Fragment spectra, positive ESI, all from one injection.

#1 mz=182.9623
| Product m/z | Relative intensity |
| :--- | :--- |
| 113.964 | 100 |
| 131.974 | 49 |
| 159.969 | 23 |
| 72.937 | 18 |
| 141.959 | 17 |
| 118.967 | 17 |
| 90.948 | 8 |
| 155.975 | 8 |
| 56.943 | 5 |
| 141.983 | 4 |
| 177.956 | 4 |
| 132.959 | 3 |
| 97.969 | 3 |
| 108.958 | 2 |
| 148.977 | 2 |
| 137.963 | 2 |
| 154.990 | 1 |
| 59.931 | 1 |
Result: Likely inorganic or metal-containing ion. Estimated probability 0.80. Eluted at 12.2 min.

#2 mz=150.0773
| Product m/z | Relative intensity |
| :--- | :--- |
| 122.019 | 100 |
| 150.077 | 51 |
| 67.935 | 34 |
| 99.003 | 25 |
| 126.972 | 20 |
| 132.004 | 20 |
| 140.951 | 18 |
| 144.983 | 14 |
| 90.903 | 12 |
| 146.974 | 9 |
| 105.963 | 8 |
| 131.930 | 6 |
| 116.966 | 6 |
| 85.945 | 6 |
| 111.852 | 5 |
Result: Likely inorganic or metal-containing ion. A better scan would help confirm this. Estimated probability 0.78. Eluted at 12.3 min.

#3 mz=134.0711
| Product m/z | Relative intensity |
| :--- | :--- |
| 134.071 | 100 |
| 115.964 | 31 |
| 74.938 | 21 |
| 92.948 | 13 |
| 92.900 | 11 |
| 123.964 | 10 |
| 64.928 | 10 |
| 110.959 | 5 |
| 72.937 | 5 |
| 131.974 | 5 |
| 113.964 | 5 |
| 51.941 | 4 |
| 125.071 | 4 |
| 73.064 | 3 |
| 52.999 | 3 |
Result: Likely inorganic or metal-containing ion. Estimated probability 0.80. Eluted at 12.3 min.

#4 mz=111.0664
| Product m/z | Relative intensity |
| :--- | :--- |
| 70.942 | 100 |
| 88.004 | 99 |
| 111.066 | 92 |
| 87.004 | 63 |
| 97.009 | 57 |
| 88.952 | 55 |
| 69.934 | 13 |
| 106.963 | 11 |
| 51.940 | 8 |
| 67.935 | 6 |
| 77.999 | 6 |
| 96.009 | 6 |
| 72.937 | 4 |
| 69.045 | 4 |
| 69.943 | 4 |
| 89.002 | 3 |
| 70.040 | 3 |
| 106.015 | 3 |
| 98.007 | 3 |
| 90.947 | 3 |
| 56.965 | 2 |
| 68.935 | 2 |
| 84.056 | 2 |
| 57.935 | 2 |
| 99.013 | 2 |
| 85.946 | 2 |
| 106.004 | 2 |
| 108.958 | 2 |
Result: Tentative composition C4H7N4+. Some main peaks are unassigned, so the spectrum may be mixed. Eluted at 12.2 min.

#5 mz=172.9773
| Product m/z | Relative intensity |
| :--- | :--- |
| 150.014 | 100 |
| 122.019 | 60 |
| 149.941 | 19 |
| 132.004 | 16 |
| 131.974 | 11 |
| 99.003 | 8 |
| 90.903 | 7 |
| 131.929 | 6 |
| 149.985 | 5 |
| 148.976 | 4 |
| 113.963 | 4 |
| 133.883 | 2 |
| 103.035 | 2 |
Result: Likely inorganic or metal-containing ion. Estimated probability 0.80. Eluted at 12.2 min.

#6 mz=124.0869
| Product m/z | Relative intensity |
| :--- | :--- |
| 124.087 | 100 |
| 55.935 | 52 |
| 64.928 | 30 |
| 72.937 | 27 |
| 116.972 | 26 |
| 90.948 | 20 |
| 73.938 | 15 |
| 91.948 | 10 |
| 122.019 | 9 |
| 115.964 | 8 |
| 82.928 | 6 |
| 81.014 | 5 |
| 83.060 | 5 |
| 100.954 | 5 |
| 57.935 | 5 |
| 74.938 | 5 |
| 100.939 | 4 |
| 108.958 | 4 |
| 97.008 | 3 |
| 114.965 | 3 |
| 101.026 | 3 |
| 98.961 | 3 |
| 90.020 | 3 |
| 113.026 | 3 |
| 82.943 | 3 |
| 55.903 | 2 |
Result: Likely inorganic or metal-containing ion. Estimated probability 0.80. Eluted at 12.2 min.

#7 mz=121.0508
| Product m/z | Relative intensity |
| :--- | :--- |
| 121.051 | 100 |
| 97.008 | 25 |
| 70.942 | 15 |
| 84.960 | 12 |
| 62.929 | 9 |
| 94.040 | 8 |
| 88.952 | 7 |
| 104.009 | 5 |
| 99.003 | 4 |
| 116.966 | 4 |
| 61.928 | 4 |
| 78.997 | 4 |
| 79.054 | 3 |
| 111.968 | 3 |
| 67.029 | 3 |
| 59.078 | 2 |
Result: Tentative composition C5H5N4+. Eluted at 12.3 min.

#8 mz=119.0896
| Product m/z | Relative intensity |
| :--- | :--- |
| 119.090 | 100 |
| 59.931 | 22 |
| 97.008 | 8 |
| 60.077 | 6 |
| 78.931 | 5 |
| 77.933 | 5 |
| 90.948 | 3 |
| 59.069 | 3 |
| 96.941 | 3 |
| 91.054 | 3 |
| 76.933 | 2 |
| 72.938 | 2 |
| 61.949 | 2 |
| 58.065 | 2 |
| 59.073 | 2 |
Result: Mass differences fit C2H4O2 to 59.069. No confident formula. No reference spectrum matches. Eluted at 12.3 min.

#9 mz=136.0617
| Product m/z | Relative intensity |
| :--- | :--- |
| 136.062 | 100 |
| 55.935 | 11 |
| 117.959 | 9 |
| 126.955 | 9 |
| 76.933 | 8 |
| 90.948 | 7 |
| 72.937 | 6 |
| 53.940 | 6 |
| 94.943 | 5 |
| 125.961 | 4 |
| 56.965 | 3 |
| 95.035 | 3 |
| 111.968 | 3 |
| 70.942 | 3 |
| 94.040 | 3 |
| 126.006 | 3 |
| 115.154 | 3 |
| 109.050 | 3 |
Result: Likely inorganic or metal-containing ion. Estimated probability 0.80. Eluted at 12.3 min.

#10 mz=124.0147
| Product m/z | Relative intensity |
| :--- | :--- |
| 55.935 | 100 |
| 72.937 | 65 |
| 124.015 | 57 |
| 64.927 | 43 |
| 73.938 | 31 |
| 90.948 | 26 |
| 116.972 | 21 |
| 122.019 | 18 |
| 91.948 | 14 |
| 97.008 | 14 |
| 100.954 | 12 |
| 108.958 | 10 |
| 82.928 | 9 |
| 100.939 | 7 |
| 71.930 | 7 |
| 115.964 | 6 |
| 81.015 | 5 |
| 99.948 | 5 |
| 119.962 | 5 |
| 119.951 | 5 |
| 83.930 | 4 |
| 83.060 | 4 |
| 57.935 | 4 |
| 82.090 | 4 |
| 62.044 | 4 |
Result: Likely inorganic or metal-containing ion. Estimated probability 0.80. Eluted at 12.2 min.

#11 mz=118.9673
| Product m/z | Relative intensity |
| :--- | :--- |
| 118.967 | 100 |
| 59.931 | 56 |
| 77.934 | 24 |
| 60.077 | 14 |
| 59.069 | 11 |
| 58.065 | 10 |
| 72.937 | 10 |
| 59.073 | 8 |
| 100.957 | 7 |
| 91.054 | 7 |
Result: Likely inorganic or metal-containing ion. A better scan would help confirm this. Estimated probability 0.78. Eluted at 12.3 min.

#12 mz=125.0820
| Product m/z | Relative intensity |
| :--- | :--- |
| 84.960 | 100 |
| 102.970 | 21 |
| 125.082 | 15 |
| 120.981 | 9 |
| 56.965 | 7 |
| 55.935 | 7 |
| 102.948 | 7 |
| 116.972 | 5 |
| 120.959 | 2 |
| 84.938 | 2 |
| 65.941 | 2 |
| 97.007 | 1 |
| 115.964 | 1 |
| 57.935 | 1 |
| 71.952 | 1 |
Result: Likely inorganic or metal-containing ion. Estimated probability 0.80. Eluted at 12.2 min.

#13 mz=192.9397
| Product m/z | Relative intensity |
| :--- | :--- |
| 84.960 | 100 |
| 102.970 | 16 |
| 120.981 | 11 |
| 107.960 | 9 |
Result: Likely inorganic or metal-containing ion. Estimated probability 0.80. Eluted at 12.2 min.

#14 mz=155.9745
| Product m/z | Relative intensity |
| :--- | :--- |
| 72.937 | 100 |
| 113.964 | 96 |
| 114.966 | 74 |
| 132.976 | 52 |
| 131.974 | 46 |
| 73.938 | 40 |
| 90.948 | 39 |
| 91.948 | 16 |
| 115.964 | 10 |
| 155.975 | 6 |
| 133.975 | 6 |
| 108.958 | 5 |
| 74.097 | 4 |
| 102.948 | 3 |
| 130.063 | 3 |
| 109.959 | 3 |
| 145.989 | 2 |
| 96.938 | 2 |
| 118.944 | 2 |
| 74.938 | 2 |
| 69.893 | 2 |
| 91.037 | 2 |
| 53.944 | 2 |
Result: Likely inorganic or metal-containing ion. Estimated probability 0.80. Eluted at 12.2 min.

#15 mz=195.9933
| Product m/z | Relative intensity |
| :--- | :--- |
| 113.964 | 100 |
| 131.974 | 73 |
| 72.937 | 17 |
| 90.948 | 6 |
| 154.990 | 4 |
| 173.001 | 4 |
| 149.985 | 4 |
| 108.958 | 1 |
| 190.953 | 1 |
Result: Likely inorganic or metal-containing ion. Estimated probability 0.80. Eluted at 12.2 min.

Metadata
Source given for the study: environmental samples
MS platform: Q Exactive
Study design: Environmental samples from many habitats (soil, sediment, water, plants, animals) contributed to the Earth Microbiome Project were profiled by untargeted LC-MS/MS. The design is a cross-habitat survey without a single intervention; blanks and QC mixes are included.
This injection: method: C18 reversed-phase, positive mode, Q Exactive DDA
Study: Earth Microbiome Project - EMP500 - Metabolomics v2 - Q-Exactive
